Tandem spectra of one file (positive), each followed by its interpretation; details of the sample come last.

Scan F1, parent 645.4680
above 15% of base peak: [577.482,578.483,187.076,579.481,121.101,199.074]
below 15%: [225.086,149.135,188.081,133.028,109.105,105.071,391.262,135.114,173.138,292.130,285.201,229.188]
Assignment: Tentative composition C37H66NaO7+. Confidence 0.56. Elutes at 632 s.
Chance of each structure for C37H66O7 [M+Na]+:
Bullatacin, CCCCCCCCCCC(O)C1CCC(C2CCC(C(O)CCCCCCCCCCC(O)CC3=CC(C)OC3=O)O2)O1: 0.21
Squamocin, CCCCCCC(O)CCCC(O)C1CCC(C2CCC(C(O)CCCCCCCCCCCCC3=CC(C)OC3=O)O2)O1: 0.04
something else: 0.75
Peak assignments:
285.201 C14H30NaO4+
199.074 C13H11O2+
187.076 C12H11O2+
133.028 C8H5O2+
121.101 C9H13+
105.071 C8H9+

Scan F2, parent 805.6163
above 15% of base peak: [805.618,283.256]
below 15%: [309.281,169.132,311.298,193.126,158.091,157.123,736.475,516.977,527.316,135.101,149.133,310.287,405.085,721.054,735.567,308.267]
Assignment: Fragments with one fitting formula: 157.123 C9H17O2+, 149.133 C11H17+, 135.101 C6H15O3+. Elutes at 647 s.

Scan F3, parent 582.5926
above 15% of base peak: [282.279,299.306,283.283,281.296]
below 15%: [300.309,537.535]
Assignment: [M+NH4]+ of C36H72N2O2; probably N-[2-(hexadecanoylamino)ethyl]octadecanamide, CCCCCCCCCCCCCCCCCC(=O)NCCNC(=O)CCCCCCCCCCCCCCC or a near isomer. Confidence 0.71. Elutes at 624 s.
Chance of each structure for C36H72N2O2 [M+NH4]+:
N-[2-(hexadecanoylamino)ethyl]octadecanamide, CCCCCCCCCCCCCCCCCC(=O)NCCNC(=O)CCCCCCCCCCCCCCC: 0.71
something else: 0.29
Peak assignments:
537.535 C34H69N2O2+ (loss of C2H7N)
299.306 C18H39N2O+
282.279 C18H36NO+
281.296 C18H37N2+

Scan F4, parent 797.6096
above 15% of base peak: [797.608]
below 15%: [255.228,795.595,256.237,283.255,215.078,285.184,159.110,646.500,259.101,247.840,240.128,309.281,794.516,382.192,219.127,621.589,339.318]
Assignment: Tentative composition C44H86NaO10+. This ion alone may not settle the call. Elutes at 629 s.

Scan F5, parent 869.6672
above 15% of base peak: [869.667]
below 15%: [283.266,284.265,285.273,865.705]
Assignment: Tentative composition C55H90NaO6+. This ion alone may not settle the call. Elutes at 668 s.

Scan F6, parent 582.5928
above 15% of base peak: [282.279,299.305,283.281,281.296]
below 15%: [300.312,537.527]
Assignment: [M+NH4]+ of C36H72N2O2; probably N-[2-(hexadecanoylamino)ethyl]octadecanamide, CCCCCCCCCCCCCCCCCC(=O)NCCNC(=O)CCCCCCCCCCCCCCC or a near isomer. Confidence 0.71. Elutes at 626 s.
Chance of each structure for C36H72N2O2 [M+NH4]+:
N-[2-(hexadecanoylamino)ethyl]octadecanamide, CCCCCCCCCCCCCCCCCC(=O)NCCNC(=O)CCCCCCCCCCCCCCC: 0.71
something else: 0.29
Peak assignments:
299.305 C18H39N2O+
282.279 C18H36NO+
281.296 C18H37N2+

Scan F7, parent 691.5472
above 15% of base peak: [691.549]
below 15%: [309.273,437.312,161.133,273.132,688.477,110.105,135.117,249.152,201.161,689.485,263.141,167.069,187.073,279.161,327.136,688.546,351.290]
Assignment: Fragments with one fitting formula: 161.133 C12H17+, 135.117 C10H15+. Elutes at 648 s.

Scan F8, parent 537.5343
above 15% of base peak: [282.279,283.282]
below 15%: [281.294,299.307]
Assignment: Tentatively N-[2-(hexadecanoylamino)ethyl]hexadecanamide, CCCCCCCCCCCCCCCC(=O)NCCNC(=O)CCCCCCCCCCCCCCC or a related isomer (C34H68N2O2, [M+H]+). Class: Fatty Acyls. Confidence 0.68. Elutes at 626 s.
Chance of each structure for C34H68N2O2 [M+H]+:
N-[2-(hexadecanoylamino)ethyl]hexadecanamide, CCCCCCCCCCCCCCCC(=O)NCCNC(=O)CCCCCCCCCCCCCCC: 0.68
something else: 0.32
Peak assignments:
299.307 C18H39N2O+
282.279 C18H36NO+
281.294 C18H37N2+

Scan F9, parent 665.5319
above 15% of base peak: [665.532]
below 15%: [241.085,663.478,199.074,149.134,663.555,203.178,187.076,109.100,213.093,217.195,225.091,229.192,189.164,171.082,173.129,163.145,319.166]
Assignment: Likely inorganic or metal-containing ion. This scan alone may not settle the call. Confidence 0.78. Elutes at 646 s.

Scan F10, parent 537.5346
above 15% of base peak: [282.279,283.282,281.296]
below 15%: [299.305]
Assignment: Tentatively N-[2-(hexadecanoylamino)ethyl]hexadecanamide, CCCCCCCCCCCCCCCC(=O)NCCNC(=O)CCCCCCCCCCCCCCC or a related isomer (C34H68N2O2, [M+H]+). Class: Fatty Acyls. Confidence 0.68. Elutes at 625 s.
Chance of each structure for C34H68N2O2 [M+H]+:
N-[2-(hexadecanoylamino)ethyl]hexadecanamide, CCCCCCCCCCCCCCCC(=O)NCCNC(=O)CCCCCCCCCCCCCCC: 0.68
something else: 0.32
Peak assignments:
299.305 C18H39N2O+
282.279 C18H36NO+
281.296 C18H37N2+

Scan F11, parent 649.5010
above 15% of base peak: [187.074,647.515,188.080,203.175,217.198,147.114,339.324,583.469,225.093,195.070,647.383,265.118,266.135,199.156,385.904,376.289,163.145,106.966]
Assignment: Tentative composition C46H65O2+. This scan alone may not settle the call. Elutes at 654 s.

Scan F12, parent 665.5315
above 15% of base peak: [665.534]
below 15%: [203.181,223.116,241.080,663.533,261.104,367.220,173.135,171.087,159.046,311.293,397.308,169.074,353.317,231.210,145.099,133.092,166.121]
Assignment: Likely inorganic or metal-containing ion. This scan alone may not settle the call. Confidence 0.77. Elutes at 644 s.

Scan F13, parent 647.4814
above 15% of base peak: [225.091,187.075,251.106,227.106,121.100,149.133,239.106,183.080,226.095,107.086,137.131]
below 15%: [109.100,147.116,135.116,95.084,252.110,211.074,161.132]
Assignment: Tentative composition C46H63O2+. Class: Prenol lipids. Confidence 0.89. Elutes at 619 s.
Peak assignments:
251.106 C17H15O2+
239.106 C16H15O2+
227.106 C15H15O2+
225.091 C15H13O2+
211.074 C14H11O2+
187.075 C12H11O2+
183.080 C13H11O+
161.132 C12H17+
149.133 C11H17+
147.116 C11H15+
137.131 C10H17+
135.116 C10H15+
121.100 C9H13+
109.100 C8H13+
107.086 C8H11+

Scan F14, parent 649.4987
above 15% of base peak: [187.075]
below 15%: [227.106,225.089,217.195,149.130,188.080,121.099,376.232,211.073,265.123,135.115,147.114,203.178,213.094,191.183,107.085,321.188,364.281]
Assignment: Likely formula C46H64O2 ([M+H]+, ion C46H65O2+). Class: Prenol lipids. Confidence 0.89. Elutes at 651 s.
Chance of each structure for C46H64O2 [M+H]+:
menaquinone-7, CC(C)=CCCC(C)=CCCC(C)=CCCC(C)=CCCC(C)=CCCC(C)=CCCC(C)=CCC1=C(C)C(=O)c2ccccc2C1=O: 0.47
CC(C)=CCCC(C)=CCCC(C)=CCCC(C)=CC(CC=C(C)CCC=C(C)CCC=C(C)C)C1=C(C)C(=O)c2ccccc2C1=O: 0.03
something else: 0.50
Peak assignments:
265.123 C18H17O2+
227.106 C15H15O2+
225.089 C15H13O2+
217.195 C16H25+
203.178 C15H23+
187.075 C12H11O2+
135.115 C10H15+
107.085 C8H11+

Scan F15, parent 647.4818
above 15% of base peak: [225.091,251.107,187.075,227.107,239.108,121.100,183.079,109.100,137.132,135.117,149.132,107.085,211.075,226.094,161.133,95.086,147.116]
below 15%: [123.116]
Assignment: Tentative composition C46H63O2+. Class: Prenol lipids. Confidence 0.89. Elutes at 620 s.
Peak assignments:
251.107 C17H15O2+
239.108 C16H15O2+
227.107 C15H15O2+
225.091 C15H13O2+
211.075 C14H11O2+
187.075 C12H11O2+
183.079 C13H11O+
161.133 C12H17+
149.132 C11H17+
147.116 C11H15+
137.132 C10H17+
135.117 C10H15+
123.116 C9H15+
121.100 C9H13+
109.100 C8H13+
107.085 C8H11+
95.086 C7H11+

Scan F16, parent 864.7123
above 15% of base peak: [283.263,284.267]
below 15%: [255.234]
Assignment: Tentative composition C55H94NO6+. Elutes at 670 s.
Peak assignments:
283.263 C18H35O2+

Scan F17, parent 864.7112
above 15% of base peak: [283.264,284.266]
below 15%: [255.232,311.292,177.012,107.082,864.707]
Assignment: Tentative composition C55H94NO6+. Elutes at 672 s.
Peak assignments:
864.707 precursor
311.292 C20H39O2+
283.264 C18H35O2+
255.232 C16H31O2+

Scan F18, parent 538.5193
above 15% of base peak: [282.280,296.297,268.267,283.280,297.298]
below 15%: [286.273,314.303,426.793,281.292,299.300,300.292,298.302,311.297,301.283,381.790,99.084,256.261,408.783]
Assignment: Tentative composition C34H68NO3+. Confidence 0.88. Elutes at 643 s.
Peak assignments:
314.303 C19H40NO2+
296.297 C19H38NO+
286.273 C17H36NO2+
282.280 C18H36NO+

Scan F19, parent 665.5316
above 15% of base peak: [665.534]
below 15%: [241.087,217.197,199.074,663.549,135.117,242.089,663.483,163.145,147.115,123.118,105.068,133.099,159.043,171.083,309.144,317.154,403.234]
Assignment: Likely inorganic or metal-containing ion. This scan alone may not settle the call. Confidence 0.76. Elutes at 648 s.

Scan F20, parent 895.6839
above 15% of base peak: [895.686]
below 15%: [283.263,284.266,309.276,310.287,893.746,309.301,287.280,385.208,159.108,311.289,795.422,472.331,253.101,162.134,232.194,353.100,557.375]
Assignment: Tentative composition C50H96NaO11+. This ion alone may not settle the call. Confidence 0.69. Elutes at 670 s.
Peak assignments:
895.686 precursor
385.208 C16H33O10+
283.263 C18H35O2+
253.101 C20H13+

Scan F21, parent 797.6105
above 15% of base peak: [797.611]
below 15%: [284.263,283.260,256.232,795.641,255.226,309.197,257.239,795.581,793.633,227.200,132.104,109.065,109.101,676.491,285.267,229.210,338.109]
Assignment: Tentative composition C44H86NaO10+. This ion alone may not settle the call. Elutes at 630 s.

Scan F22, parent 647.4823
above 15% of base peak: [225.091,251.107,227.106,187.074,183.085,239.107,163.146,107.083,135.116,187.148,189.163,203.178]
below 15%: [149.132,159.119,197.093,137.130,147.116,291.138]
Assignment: Likely formula C46H62O2 ([M+H]+, ion C46H63O2+). This scan alone may not settle the call. Confidence 0.72. Elutes at 615 s.
Peak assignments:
291.138 C20H19O2+
251.107 C17H15O2+
239.107 C16H15O2+
227.106 C15H15O2+
225.091 C15H13O2+
203.178 C15H23+
189.163 C14H21+
187.148 C14H19+
187.074 C12H11O2+
149.132 C11H17+
147.116 C11H15+
135.116 C10H15+

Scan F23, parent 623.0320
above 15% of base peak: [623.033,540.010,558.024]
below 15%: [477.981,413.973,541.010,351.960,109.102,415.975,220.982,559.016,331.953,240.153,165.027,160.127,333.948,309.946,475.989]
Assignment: Neutral losses: CH2O2 + H2O to 559.016. Fragments with one fitting formula: 109.102 C8H13+. Elutes at 637 s.

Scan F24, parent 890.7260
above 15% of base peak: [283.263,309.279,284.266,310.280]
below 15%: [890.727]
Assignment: Likely formula C50H96O11 ([M+NH4]+, ion C50H100NO11+). Confidence 0.70. Elutes at 671 s.
Chance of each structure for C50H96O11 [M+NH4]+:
CCCCCCCCC=CCCCCCCCC(=O)OCCOCCOCCOCCOCCOCCOCCOCCOC(=O)CCCCCCCCCCCCCCC (in silico): 0.20
something else: 0.80
Peak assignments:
890.727 precursor
309.279 C20H37O2+
283.263 C18H35O2+

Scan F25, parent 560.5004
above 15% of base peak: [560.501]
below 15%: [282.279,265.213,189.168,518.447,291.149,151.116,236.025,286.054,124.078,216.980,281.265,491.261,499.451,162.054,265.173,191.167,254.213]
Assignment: Ion formula C34H67NNaO3+; adduct and structure open. This ion alone may not settle the call. Elutes at 643 s.

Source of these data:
Sample origin: Actinomycetes
Title: T ISH SEVEN STRAIN MODELLING
